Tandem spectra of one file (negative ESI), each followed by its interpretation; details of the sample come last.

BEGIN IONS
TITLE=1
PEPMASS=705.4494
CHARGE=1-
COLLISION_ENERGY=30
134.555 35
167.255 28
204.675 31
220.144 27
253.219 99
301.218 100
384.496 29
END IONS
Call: Ion formula probably C40H66O8P-. A better scan would help confirm this. Eluted at 414 s.

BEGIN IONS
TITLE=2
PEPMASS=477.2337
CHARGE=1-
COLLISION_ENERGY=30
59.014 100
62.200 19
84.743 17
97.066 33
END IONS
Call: The ion is C22H37O11-. A better scan would help confirm this. Confidence 0.94. The spectrum may be mixed. Eluted at 414 s.
Peak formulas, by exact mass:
  59.014: C2H3O2-
  97.066: C6H9O-

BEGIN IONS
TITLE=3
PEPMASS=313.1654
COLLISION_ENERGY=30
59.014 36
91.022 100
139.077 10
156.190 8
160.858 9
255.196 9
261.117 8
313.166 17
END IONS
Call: Ion formula probably C16H25O6-. A better scan would help confirm this. Much of the strong signal is not assigned to this ion. The spectrum may be mixed. Eluted at 414 s.

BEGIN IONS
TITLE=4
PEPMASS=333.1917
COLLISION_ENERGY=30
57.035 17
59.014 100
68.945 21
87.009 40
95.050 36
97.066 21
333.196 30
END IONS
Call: Ion formula probably C16H29O7-. A better scan would help confirm this. Confidence 0.86. The spectrum may be mixed. Eluted at 413 s.
Peak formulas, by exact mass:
  57.035: C3H5O-
  59.014: C2H3O2-
  87.009: C3H3O3-
  95.050: C6H7O-
  97.066: C6H9O-

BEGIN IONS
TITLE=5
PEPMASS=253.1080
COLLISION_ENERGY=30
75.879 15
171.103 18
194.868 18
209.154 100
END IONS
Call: Ion formula probably C13H17O5-. Another ion of the same compound would help confirm this. The spectrum may be mixed. Eluted at 414 s.

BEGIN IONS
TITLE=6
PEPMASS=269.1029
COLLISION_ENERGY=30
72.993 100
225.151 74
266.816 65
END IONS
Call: Ion formula probably C13H17O6-. The spectrum may be mixed. Eluted at 414 s.

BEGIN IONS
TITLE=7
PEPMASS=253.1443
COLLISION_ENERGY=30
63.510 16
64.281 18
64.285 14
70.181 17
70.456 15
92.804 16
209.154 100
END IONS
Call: C14H21O4-; most likely C14H22O4 as [M-H]-. No structure assigned. A better scan would help confirm this. Confidence 0.74. The spectrum may be mixed. Eluted at 413 s.
Peak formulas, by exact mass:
  209.154: C13H21O2- (CO2 lost)
Structure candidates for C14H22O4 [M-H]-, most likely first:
  C=C1C(=O)OC(CCCCCCCC)C1C(=O)O, p=25%
  other, p=75%

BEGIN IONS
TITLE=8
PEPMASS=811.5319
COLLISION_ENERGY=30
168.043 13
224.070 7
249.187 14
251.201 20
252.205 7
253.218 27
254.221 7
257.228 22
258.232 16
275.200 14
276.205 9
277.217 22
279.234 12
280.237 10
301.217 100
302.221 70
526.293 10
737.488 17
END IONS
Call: Ion formula probably C44H77NO10P-. Class: Glycerophospholipids. The selected precursor is its M+1 isotope peak. Confidence 0.87. The spectrum may be mixed. Eluted at 413 s.

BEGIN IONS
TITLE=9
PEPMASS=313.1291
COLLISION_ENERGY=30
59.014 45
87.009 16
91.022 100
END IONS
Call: Ion formula probably C15H21O7-. A better scan would help confirm this. Much of the strong signal is not assigned to this ion. The spectrum may be mixed. Eluted at 412 s.

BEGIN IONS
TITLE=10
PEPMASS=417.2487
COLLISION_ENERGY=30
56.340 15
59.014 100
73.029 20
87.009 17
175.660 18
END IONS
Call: The ion is C21H37O8-. Confidence 0.96. The spectrum may be mixed. Eluted at 415 s.
Peak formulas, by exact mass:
  59.014: C2H3O2-
  73.029: C3H5O2-
  87.009: C3H3O3-

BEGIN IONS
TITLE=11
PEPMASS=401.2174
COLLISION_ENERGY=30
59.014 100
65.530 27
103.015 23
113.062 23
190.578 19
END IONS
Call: The ion is C20H33O8-. Confidence 0.93. The spectrum may be mixed. Eluted at 416 s.
Peak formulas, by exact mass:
  59.014: C2H3O2-

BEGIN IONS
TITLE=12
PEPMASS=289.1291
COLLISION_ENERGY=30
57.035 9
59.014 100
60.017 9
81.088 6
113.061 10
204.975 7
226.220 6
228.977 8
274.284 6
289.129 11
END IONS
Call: The ion is C13H21O7-. A better scan would help confirm this. Confidence 0.95. The spectrum may be mixed. Eluted at 412 s.
Peak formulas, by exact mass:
  57.035: C3H5O-
  59.014: C2H3O2-
  113.061: C6H9O2-
  289.129: C13H21O7- precursor

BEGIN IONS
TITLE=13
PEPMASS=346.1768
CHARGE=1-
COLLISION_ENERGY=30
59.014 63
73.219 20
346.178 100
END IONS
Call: Ion formula probably C18H24N3O4-. A better scan would help confirm this. Confidence 0.85. The spectrum may be mixed. Eluted at 412 s.
Peak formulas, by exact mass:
  59.014: C2H3O2-
  346.178: C18H24N3O4- precursor

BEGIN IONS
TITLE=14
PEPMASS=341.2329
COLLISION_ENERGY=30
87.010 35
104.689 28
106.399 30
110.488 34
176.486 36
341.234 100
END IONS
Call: The ion is C19H33O5-. A better scan would help confirm this. The spectrum may be mixed. Eluted at 414 s.

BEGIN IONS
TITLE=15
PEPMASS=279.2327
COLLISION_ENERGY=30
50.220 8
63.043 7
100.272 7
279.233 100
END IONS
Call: Ion formula probably C18H31O2-. Another ion of the same compound would help confirm this. Eluted at 415 s.

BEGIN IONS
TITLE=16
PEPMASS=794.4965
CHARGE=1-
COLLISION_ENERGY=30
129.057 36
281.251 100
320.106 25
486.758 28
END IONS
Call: Ion formula probably C43H73NO10P-. Eluted at 413 s.

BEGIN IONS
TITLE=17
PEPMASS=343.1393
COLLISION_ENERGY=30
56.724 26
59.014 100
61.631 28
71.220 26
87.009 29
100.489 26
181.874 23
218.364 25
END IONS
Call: Ion formula probably C16H23O8-. Much of the strong signal is not assigned to this ion. The spectrum may be mixed. Eluted at 414 s.

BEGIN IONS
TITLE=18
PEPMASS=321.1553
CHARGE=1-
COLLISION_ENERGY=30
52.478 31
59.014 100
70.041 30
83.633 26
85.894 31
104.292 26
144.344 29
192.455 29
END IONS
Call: Ion formula probably C14H25O8-. Much of the strong signal is not assigned to this ion. Eluted at 413 s.

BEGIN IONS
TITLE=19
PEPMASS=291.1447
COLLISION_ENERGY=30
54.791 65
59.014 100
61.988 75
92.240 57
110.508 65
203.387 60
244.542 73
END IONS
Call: The ion is C13H23O7-. Another ion of the same compound would help confirm this. Much of the strong signal is not assigned to this ion. Eluted at 415 s.

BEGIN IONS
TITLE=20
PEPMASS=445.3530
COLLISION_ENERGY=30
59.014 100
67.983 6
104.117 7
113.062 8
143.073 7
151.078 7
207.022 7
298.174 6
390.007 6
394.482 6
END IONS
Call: Ion formula probably C25H49O6-. Confidence 0.59. The spectrum may be mixed. Eluted at 413 s.
Peak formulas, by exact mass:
  59.014: C2H3O2-
  113.062: C6H9O2-

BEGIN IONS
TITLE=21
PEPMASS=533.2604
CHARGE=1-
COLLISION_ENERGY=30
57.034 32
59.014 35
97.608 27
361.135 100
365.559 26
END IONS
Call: The ion is C25H41O12-. Another ion of the same compound would help confirm this. Confidence 0.90. The spectrum may be mixed. Eluted at 413 s.
Peak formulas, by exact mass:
  57.034: C3H5O-
  59.014: C2H3O2-
  361.135: C12H25O12-

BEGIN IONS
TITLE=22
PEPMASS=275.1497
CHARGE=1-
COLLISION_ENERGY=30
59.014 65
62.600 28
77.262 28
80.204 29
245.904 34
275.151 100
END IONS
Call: The ion is C13H23O6-. A better scan would help confirm this. Eluted at 416 s.

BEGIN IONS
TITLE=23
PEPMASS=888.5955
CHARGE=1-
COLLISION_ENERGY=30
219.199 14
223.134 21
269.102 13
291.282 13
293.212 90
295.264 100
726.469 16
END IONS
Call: A weak lead: PC 38:3;O2, C46H86NO10P, [M+HCOO]-. Confidence 0.66. Eluted at 414 s.
Peak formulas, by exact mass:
  219.199: C15H25N-•
  223.134: C13H19O3-
  293.212: C18H29O3-
  295.264: C19H35O2-
  726.469: C39H69NO9P-

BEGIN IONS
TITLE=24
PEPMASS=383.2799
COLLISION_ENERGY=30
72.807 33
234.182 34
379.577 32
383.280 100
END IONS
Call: The ion is C22H39O5-. A better scan would help confirm this. The spectrum may be mixed. Eluted at 413 s.

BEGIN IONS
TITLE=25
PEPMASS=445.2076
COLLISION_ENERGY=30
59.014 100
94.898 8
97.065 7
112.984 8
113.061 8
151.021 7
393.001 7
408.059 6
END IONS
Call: Ion formula probably C21H33O10-. A better scan would help confirm this. Confidence 0.84. The spectrum may be mixed. Eluted at 414 s.
Peak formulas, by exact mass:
  59.014: C2H3O2-
  97.065: C6H9O-
  113.061: C6H9O2-

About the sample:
Instrument: Thermo Orbitrap ID-X Tribrid
Preparation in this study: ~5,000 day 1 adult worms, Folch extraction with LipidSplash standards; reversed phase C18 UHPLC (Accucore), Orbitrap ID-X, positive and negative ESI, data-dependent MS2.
Run details: method: negative mode lipidomics, C18; run type: pooled QC; chromatography: Reversed phase; Thermo Accucore Vanquish C18+ UHPLC (100 x 2.1mm, 1.5um); material: Worms
Title: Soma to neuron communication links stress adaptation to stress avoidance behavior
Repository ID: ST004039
